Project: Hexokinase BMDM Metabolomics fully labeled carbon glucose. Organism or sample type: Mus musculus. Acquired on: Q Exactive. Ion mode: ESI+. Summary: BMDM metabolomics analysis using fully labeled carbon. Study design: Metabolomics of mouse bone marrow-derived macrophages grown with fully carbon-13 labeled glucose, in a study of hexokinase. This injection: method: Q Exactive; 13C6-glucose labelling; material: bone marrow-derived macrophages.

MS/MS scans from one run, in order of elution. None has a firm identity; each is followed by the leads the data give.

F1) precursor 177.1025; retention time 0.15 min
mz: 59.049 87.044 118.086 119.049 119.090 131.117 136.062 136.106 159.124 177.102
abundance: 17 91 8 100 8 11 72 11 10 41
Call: Composition C10H13N2O+; not identified further.

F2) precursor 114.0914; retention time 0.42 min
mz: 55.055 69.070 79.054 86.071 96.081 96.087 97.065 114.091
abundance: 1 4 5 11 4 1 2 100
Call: Composition C6H12NO+; not identified further.
Fragment ions: 114.091 precursor; 97.065 C6H9O+; 96.081 C6H10N+; 79.054 C6H7+; 69.070 C5H9+; 55.055 C4H7+

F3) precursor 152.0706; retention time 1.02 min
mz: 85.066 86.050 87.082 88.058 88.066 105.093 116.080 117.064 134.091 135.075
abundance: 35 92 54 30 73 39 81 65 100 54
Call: Tentative composition C8H10NO2+. Some main peaks are unassigned, so the spectrum may be mixed.

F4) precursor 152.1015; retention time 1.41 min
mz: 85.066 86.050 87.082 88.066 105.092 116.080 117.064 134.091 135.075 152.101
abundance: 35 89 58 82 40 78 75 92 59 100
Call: Losses from the precursor: NH3 to 135.075, H2O to 134.091, H2O + NH3 to 117.064, 2 H2O to 116.080. No formula scored well. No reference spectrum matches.

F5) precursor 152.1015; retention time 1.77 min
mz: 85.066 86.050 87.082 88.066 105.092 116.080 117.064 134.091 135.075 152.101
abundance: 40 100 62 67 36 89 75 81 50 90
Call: Losses from the precursor: NH3 to 135.075, H2O to 134.091, H2O + NH3 to 117.064, 2 H2O to 116.080. No formula scored well. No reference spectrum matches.

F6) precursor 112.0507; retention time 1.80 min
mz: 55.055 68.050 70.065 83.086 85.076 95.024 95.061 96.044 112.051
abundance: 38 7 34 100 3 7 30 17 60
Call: Ion C4H6N3O+, likely [M+H]+ of C4H5N3O; structure open. Some main peaks are unassigned, so the spectrum may be mixed.

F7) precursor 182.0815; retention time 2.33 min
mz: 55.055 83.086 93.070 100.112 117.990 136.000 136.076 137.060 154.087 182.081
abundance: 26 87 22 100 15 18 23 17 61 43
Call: Composition C9H12NO3+; not identified further.
Chance of each structure for C9H11NO3 [M+H]+: Tyrosine, NC(Cc1ccc(O)cc1)C(=O)O (0.13); CC12C(=O)N=C(O)C1C1CCC2O1 (0.05); none of these (0.82)
Fragment ions: 182.081 precursor; 154.087 C8H12NO2+; 137.060 C8H9O2+; 136.076 C8H10NO+; 93.070 C7H9+; 83.086 C6H11+; 55.055 C4H7+

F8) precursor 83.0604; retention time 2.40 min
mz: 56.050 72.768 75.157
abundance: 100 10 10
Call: Ion C4H7N2+, likely [M+H]+ of C4H6N2; structure open. This scan alone may not settle the call.
Chance of each structure for C4H6N2 [M+H]+: Fomepizole, Cc1cn[nH]c1 (0.37); 1-Methylimidazole, Cn1ccnc1 (0.07); 4-methylimidazole, Cc1cnc[nH]1 (0.03); none of these (0.53)
Fragment ions: 56.050 C3H6N+

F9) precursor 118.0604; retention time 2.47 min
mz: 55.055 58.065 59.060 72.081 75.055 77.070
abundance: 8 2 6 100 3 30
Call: No formula scored well. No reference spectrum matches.

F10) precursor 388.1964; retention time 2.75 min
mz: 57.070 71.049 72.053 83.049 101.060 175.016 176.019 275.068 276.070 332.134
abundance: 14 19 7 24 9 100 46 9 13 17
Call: Losses from the precursor: C4H8 to 332.134. By mass alone: 101.060 C5H9O2+, 83.049 C5H7O+, 71.049 C4H7O+, 57.070 C4H9+. No formula scored well. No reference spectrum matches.

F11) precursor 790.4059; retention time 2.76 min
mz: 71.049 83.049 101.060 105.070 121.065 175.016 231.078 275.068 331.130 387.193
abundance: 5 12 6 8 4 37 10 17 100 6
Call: By mass alone: 105.070 C8H9+, 101.060 C5H9O2+, 83.049 C5H7O+. No formula scored well. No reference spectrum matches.

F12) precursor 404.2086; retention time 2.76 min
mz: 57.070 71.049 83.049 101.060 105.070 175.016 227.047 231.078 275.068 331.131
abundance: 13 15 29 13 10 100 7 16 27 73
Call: Ion C22H30NO6+, likely [M+NH4]+ of C22H26O6; structure open. Some main peaks are unassigned, so the spectrum may be mixed.

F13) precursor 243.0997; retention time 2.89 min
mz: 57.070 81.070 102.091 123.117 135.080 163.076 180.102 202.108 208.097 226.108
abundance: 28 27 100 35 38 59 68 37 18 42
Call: By mass alone: 135.080 C9H11O+, 123.117 C9H15+, 102.091 C5H12NO+, 81.070 C6H9+, 57.070 C4H9+. No formula scored well. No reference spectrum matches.

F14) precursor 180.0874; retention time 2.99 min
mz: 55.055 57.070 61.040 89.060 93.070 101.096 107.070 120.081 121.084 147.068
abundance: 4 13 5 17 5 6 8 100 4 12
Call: By mass alone: 107.070 C4H11O3+, 101.096 C6H13O+, 89.060 C4H9O2+. No formula scored well. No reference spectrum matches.

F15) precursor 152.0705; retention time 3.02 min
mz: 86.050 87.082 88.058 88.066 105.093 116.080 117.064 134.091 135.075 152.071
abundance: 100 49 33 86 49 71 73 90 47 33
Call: Tentative composition C8H10NO2+. Some main peaks are unassigned, so the spectrum may be mixed.

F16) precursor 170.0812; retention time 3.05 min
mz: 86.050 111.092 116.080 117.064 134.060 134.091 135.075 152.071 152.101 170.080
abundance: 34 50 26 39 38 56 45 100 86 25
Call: Ion C8H12NO3+, likely [M+H]+ of C8H11NO3; structure open. Some main peaks are unassigned, so the spectrum may be mixed.

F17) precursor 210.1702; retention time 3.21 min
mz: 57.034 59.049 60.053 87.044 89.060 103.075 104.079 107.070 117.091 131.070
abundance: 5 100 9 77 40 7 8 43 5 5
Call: Ion C9H24NO4+, likely [M+NH4]+ of C9H20O4; structure open. Likely class: Organooxygen compounds.
Fragment ions: 117.091 C6H13O2+; 107.070 C4H11O3+; 103.075 C5H11O2+; 89.060 C4H9O2+; 87.044 C4H7O2+; 59.049 C3H7O+; 57.034 C3H5O+

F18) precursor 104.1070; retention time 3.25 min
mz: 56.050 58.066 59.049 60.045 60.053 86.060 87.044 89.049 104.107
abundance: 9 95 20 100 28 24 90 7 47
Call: Tentative composition C5H14NO+.
Fragment ions: 104.107 precursor; 60.045 C2H6NO+; 59.049 C3H7O+; 58.066 C3H8N+; 56.050 C3H6N+

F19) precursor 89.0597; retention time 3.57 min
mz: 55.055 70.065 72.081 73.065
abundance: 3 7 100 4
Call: Tentative composition C4H9O2+. May be an in-source fragment. Some main peaks are unassigned, so the spectrum may be mixed.

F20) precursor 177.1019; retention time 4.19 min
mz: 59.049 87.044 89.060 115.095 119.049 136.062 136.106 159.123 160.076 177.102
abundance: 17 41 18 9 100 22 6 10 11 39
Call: Tentative composition C10H13N2O+.
Fragment ions: 177.102 precursor; 160.076 C10H10NO+; 119.049 C8H7O+; 59.049 C3H7O+

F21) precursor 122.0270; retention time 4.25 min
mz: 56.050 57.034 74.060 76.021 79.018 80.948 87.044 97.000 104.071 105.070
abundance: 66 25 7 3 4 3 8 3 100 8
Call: Composition C3H8NO2S+; not identified further.

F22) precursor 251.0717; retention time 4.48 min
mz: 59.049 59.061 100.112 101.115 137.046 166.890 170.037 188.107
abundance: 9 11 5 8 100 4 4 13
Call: By mass alone: 137.046 C5H5N4O+, 59.061 C2H7N2+, 59.049 C3H7O+. No formula scored well. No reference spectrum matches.

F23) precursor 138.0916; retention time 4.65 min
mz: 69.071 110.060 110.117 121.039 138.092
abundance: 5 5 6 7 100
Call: Tentative composition C8H12NO+.

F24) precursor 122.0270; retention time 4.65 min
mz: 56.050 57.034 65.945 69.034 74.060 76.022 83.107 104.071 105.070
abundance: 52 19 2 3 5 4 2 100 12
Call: Composition C3H8NO2S+; not identified further.

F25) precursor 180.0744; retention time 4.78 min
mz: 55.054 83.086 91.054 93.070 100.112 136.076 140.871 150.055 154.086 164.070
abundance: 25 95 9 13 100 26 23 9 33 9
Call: Composition C6H11N3NaO2+; not identified further. Another ion of the same compound would help confirm this. Some main peaks are unassigned, so the spectrum may be mixed.

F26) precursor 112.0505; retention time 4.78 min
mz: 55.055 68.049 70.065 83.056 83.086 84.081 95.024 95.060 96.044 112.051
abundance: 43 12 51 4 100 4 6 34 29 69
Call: Ion C4H6N3O+, likely [M+H]+ of C4H5N3O; structure open.

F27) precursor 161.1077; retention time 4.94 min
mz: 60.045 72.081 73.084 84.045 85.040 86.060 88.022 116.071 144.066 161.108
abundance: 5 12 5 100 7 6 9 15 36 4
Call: No formula scored well. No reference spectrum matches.

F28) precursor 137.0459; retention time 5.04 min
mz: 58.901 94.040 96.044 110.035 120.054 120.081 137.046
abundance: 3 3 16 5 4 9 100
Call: Tentative composition C5H5N4O+.

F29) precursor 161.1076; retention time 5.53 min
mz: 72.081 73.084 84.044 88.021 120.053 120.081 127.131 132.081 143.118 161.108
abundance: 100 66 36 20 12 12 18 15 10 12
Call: Tentative composition C10H13N2+. This spectrum alone may not be enough to confirm it. Some main peaks are unassigned, so the spectrum may be mixed.

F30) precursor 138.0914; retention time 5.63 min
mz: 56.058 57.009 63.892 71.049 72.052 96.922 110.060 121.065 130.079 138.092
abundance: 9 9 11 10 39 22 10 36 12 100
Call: Ion C8H12NO+, likely [M+H]+ of C8H11NO; structure open.

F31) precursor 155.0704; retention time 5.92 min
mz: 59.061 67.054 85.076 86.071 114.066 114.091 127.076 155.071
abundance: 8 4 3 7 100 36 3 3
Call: Tentative composition C8H11O3+. This spectrum alone may not be enough to confirm it.

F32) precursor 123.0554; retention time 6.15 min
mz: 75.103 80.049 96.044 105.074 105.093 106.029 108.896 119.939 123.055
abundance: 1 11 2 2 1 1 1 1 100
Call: [M+H]+ of C6H6N2O; a weak lead is Nicotinamide, NC(=O)c1cccnc1 or something close to it.
Chance of each structure for C6H6N2O [M+H]+: Nicotinamide, NC(=O)c1cccnc1 (0.44); Isonicotinamide, NC(=O)c1ccncc1 (0.03); none of these (0.53)
Fragment ions: 123.055 precursor; 106.029 C6H4NO+; 96.044 C5H6NO+; 80.049 C5H6N+

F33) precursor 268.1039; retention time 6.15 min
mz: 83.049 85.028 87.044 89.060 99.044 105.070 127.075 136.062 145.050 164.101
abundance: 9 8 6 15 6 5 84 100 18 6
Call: Tentative composition C10H14N5O4+. This spectrum alone may not be enough to confirm it.
Chance of each structure for C10H13N5O4 [M+H]+: Adenosine, Nc1ncnc2c1ncn2C1OC(CO)C(O)C1O (0.22); none of these (0.78)
Fragment ions: 145.050 C6H9O4+; 136.062 C5H6N5+; 127.075 C7H11O2+; 99.044 C5H7O2+; 89.060 C4H9O2+; 87.044 C4H7O2+; 85.028 C4H5O2+; 83.049 C5H7O+

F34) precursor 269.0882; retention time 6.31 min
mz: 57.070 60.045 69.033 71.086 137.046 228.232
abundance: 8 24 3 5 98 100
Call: Losses from the precursor: C5H8O4 to 137.046. By mass alone: 137.046 C5H5N4O+, 71.086 C5H11+, 60.045 C2H6NO+, 57.070 C4H9+. No formula scored well. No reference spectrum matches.
